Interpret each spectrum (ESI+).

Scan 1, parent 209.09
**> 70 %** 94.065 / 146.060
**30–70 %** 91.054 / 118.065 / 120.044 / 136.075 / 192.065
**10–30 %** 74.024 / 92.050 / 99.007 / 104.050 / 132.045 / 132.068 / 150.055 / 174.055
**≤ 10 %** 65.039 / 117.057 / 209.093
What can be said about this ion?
Low-mass fragments fit 136.075 C8H10NO+, 99.007 C4H3O3+, 94.065 C6H8N+, 74.024 C2H4NO2+. Often a marker: 136.075 (tyrosine immonium); isomers are possible. Observed at 9.6 min.

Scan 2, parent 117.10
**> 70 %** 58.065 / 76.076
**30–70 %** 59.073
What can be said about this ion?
Unknown. Observed at 9.6 min.

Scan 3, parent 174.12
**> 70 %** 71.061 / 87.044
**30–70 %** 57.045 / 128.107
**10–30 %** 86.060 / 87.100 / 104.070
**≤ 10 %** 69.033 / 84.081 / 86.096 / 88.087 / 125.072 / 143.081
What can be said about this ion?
Not annotated. Observed at 9.6 min.

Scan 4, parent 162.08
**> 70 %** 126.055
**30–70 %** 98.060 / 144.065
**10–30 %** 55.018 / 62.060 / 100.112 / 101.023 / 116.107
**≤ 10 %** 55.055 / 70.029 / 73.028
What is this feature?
Low-mass fragments fit 116.107 C6H14NO+, 55.055 C4H7+. Observed at 9.6 min.

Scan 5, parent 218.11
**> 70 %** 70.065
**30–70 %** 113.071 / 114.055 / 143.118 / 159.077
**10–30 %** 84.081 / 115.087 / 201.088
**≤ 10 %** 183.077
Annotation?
Low-mass fragments fit 143.118 C7H15N2O+. Observed at 9.6 min.

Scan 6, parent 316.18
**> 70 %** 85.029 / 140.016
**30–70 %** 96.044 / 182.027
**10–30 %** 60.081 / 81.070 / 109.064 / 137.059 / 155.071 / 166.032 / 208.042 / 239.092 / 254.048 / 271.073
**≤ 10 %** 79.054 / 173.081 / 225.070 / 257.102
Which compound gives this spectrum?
Low-mass fragments fit 109.064 C7H9O+, 96.044 C5H6NO+, 85.029 C4H5O2+, 81.070 C6H9+, 79.054 C6H7+, 60.081 C3H10N+. Often a marker: 85.029 (the acylcarnitine marker); isomers are possible. Observed at 9.6 min.

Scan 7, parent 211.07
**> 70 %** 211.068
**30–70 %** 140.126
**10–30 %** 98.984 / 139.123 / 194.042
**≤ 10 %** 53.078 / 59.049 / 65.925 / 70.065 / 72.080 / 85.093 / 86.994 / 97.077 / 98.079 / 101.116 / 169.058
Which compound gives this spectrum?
Low-mass fragments fit 97.077 C5H9N2+, 72.080 C4H10N+, 70.065 C4H8N+, 59.049 C3H7O+. Observed at 9.6 min.

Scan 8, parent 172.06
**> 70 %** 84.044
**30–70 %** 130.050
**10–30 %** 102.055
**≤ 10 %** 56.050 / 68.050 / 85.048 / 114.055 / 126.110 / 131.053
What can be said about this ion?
Low-mass fragments fit 130.050 C5H8NO3+, 114.055 C5H8NO2+, 102.055 C4H8NO2+, 84.044 C4H6NO+, 68.050 C4H6N+, 56.050 C3H6N+. Often a marker: 84.044 (glutamate or glutamine fragment); isomers are possible. Observed at 9.6 min.

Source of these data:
Organism or sample type: Homo sapiens
Instrument: Q Exactive
Preparation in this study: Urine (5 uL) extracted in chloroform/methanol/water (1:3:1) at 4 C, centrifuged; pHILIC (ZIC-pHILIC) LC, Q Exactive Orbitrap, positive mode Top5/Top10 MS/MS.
Smoking: ExSmoker
Clinical group: resistant hypertension patients
Material: urine
Method: pHILIC, Q Exactive, positive mode MS/MS
Extract: chloroform/methanol/water (1:3:1)
Project: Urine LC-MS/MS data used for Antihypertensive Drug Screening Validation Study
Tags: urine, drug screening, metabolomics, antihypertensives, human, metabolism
